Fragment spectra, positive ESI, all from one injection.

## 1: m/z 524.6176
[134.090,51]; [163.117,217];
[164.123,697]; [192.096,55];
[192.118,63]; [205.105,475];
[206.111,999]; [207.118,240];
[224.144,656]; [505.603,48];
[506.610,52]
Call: Likely inorganic or metal-containing ion. This scan alone may not settle the call. Elutes at 713 s.

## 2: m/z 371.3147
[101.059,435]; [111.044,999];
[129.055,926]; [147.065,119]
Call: Tentatively Di(2-ethylhexyl) adipate, CCCCC(CC)COC(=O)CCCCC(=O)OCC(CC)CCCC (C22H42O4, [M+H]+). Elutes at 717 s.
Fragment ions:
101.059 = C5H9O2+
111.044 = C6H7O2+
129.055 = C6H9O3+
147.065 = C6H11O4+
Ranked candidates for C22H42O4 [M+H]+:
56% Di(2-ethylhexyl) adipate, CCCCC(CC)COC(=O)CCCCC(=O)OCC(CC)CCCC
10% Dioctyl adipate, CCCCCCCCOC(=O)CCCCC(=O)OCCCCCCCC
34% other

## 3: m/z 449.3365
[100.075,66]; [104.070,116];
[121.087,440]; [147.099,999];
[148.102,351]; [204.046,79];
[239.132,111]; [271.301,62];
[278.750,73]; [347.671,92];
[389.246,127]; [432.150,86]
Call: By mass alone: 104.070 C4H10NO2+, 100.075 C5H10NO+. No confident formula. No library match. Elutes at 720 s.

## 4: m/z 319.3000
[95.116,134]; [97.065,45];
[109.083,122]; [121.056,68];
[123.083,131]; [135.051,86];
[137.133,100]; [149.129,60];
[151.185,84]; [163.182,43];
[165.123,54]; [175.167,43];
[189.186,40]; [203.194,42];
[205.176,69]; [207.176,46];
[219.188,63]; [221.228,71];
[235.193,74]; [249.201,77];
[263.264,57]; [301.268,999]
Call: Ion formula C22H39O+; adduct and structure open. This scan alone may not settle the call. Much of the strong signal is not assigned to this ion. Elutes at 721 s.

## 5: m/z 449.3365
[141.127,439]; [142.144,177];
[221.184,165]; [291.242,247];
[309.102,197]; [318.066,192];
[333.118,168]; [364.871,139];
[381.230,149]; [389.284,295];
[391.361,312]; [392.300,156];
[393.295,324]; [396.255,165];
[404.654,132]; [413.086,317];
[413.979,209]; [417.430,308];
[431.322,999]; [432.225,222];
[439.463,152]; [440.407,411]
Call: Best ion formula, uncertain: C26H45N2O4+. Much of the strong signal is not assigned to this ion. Elutes at 731 s.

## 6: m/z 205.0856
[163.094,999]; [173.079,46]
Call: Best ion formula, uncertain: C12H13O3+. This scan alone may not settle the call. Much of the strong signal is not assigned to this ion. Elutes at 734 s.

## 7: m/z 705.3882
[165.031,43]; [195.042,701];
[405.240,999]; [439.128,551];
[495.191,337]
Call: Formula candidates: C35H63O10P2+, score 0.11. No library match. Elutes at 736 s.

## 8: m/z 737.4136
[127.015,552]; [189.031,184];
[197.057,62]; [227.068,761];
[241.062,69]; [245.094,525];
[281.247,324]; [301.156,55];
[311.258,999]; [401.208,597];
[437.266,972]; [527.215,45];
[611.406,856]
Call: Formula candidates: C36H67O11P2+, score 0.24. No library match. Elutes at 738 s.

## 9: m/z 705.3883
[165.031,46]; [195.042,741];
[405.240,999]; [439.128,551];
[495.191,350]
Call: Formula candidates: C35H63O10P2+, score 0.12. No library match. Elutes at 763 s.

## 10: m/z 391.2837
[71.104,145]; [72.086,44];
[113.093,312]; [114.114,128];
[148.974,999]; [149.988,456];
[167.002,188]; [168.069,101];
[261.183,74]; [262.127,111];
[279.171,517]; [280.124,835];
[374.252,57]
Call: Best ion formula, uncertain: C24H39O4+. This scan alone may not settle the call. Much of the strong signal is not assigned to this ion. Elutes at 772 s.

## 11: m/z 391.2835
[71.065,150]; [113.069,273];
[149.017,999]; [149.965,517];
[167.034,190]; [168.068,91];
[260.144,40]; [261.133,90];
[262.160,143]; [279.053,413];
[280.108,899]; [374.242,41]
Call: Best ion formula, uncertain: C24H39O4+. This scan alone may not settle the call. Much of the strong signal is not assigned to this ion. Elutes at 801 s.

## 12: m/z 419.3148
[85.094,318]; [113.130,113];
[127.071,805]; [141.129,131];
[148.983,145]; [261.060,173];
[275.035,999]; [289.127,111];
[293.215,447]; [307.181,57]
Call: Ion formula C26H43O4+; adduct and structure open. This scan alone may not settle the call. Much of the strong signal is not assigned to this ion. Elutes at 804 s.

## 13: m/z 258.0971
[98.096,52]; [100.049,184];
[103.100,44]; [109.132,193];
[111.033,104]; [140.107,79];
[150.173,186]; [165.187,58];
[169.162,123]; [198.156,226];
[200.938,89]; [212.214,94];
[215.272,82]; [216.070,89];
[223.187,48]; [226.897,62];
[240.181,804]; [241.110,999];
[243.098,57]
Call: By mass alone: 140.107 C8H14NO+, 98.096 C6H12N+. No confident formula. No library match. Elutes at 812 s.

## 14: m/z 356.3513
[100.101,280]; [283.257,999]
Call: Best ion formula, uncertain: C22H46NO2+. Much of the strong signal is not assigned to this ion. Elutes at 819 s.

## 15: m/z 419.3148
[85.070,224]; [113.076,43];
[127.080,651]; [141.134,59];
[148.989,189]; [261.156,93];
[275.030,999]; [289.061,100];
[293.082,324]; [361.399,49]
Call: Best ion formula, uncertain: C26H43O4+. This scan alone may not settle the call. Much of the strong signal is not assigned to this ion. Elutes at 827 s.

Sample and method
Instrument: LTQ Velos ETD
Sample metadata: method: lipidomics LC-MS/MS positive mode; run type: pooled QC
Dataset: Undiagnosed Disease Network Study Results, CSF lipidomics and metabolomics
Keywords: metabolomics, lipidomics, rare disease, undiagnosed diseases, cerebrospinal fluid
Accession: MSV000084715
